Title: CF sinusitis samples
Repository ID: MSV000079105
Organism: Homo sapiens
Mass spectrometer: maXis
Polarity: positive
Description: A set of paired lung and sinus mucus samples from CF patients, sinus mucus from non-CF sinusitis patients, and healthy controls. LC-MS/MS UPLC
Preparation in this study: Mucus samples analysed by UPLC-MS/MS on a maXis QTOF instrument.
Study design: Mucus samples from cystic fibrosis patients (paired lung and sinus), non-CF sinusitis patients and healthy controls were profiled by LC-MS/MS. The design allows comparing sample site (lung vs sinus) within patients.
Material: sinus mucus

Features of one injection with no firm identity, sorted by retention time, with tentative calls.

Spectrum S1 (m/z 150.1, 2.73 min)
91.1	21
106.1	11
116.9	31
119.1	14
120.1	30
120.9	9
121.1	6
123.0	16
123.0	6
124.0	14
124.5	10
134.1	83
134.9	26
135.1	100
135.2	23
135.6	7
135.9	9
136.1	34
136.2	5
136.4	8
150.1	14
Best ion formula, uncertain: C10H16N+. This scan alone may not settle the call.

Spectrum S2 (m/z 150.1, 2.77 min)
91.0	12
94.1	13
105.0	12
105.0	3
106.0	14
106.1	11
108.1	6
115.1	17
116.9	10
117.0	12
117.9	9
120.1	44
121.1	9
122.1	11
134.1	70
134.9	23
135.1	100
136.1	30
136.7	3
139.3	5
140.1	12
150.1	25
Best ion formula, uncertain: C10H16N+. This scan alone may not settle the call.

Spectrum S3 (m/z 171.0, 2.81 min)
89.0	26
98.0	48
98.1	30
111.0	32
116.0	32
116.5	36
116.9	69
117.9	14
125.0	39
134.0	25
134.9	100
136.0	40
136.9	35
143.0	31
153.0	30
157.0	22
Likely inorganic or metal-containing ion. This scan alone may not settle the call. Confidence 0.71.

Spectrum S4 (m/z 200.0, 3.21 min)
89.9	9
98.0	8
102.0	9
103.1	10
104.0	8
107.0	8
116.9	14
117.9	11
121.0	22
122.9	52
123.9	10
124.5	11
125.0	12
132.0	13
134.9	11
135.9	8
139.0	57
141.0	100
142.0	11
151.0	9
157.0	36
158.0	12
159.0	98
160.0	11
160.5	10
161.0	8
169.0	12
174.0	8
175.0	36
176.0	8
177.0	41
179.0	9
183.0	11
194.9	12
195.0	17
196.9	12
Best ion formula, uncertain: C4H11NO2PS2+. This scan alone may not settle the call.

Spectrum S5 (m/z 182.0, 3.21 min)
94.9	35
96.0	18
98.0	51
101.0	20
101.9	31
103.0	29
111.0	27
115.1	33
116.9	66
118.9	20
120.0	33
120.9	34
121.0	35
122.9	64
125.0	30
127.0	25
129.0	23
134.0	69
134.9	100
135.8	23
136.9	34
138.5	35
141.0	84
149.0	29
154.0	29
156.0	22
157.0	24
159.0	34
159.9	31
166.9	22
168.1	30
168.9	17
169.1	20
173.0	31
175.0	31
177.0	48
Best ion formula, uncertain: C4H9NOPS2+. This ion alone may not settle the call.

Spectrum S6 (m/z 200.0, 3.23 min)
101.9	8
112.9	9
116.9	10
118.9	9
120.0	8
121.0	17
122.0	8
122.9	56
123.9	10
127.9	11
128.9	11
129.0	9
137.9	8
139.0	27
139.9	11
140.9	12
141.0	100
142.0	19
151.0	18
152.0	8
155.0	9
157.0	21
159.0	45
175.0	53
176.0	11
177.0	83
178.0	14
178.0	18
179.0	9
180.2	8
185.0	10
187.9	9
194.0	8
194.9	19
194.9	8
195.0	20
Best ion formula, uncertain: C4H11NO2PS2+. This scan alone may not settle the call.

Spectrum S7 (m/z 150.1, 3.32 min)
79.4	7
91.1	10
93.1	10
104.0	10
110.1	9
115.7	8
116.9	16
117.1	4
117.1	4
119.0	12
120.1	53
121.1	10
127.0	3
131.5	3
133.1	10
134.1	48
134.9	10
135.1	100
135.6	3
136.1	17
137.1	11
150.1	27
Best ion formula, uncertain: C10H16N+. This scan alone may not settle the call. Confidence 0.84.

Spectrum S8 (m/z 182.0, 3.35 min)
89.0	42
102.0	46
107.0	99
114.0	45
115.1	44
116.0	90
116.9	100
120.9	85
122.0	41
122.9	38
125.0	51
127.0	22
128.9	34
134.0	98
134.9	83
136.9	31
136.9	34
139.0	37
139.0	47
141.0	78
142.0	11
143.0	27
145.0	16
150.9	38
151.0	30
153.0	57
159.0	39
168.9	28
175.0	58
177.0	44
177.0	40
Best ion formula, uncertain: C4H9NOPS2+. This ion alone may not settle the call.

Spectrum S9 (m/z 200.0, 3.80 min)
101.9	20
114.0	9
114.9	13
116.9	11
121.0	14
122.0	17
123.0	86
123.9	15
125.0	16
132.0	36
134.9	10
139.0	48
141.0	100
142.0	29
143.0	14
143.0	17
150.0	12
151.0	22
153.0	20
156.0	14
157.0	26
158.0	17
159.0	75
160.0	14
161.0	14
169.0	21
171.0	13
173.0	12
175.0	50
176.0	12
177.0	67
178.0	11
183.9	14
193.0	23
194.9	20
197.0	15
Likely inorganic or metal-containing ion. This scan alone may not settle the call. Confidence 0.78.

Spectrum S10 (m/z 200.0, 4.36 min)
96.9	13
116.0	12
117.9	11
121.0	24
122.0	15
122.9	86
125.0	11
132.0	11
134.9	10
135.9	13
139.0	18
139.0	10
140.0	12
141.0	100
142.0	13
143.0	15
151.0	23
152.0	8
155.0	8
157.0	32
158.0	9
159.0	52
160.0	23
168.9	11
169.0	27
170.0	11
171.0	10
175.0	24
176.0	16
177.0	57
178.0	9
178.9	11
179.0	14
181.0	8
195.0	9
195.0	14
Likely inorganic or metal-containing ion. This scan alone may not settle the call. Confidence 0.78.

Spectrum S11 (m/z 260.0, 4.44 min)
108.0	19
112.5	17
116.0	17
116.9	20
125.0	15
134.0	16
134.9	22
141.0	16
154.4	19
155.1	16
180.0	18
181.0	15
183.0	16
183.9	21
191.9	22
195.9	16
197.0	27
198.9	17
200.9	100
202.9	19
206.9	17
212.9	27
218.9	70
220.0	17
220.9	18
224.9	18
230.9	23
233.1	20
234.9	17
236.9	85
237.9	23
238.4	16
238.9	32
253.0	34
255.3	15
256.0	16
Best ion formula, uncertain: C7H9Cl3NO3+. This scan alone may not settle the call.

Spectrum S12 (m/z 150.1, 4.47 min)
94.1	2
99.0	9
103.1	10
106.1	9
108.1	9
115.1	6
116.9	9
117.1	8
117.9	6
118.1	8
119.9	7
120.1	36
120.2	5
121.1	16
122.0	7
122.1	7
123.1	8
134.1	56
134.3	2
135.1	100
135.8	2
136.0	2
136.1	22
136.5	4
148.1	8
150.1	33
Composition C10H16N+; not identified further. Class: Pyridines and derivatives. This scan alone may not settle the call. Confidence 0.95.

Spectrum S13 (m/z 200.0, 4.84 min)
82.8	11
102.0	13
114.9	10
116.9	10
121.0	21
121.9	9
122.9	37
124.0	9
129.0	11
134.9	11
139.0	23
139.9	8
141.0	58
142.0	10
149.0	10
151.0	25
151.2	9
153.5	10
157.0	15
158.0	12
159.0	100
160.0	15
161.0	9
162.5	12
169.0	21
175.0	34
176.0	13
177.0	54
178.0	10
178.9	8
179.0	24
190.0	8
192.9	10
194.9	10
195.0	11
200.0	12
Likely inorganic or metal-containing ion. This scan alone may not settle the call. Confidence 0.71.

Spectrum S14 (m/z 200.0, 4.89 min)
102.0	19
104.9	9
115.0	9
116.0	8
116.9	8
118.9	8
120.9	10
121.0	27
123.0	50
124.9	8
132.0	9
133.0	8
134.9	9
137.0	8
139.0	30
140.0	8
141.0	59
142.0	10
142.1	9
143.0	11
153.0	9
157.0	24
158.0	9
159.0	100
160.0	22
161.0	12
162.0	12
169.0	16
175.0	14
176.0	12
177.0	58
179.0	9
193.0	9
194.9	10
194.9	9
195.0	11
Likely inorganic or metal-containing ion. This scan alone may not settle the call. Confidence 0.78.

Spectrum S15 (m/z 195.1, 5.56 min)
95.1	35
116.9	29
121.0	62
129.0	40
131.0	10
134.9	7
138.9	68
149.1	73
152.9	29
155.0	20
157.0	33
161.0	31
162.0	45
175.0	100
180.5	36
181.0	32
Best ion formula, uncertain: C11H15O3+. This scan alone may not settle the call.

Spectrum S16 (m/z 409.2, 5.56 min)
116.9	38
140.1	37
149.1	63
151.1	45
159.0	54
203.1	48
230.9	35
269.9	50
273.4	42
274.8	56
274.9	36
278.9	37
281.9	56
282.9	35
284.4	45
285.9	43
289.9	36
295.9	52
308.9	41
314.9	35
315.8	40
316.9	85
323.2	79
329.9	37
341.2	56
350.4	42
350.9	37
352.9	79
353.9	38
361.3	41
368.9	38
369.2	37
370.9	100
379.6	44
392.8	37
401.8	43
Best ion formula, uncertain: C21H26N2NaO5+. This ion alone may not settle the call.
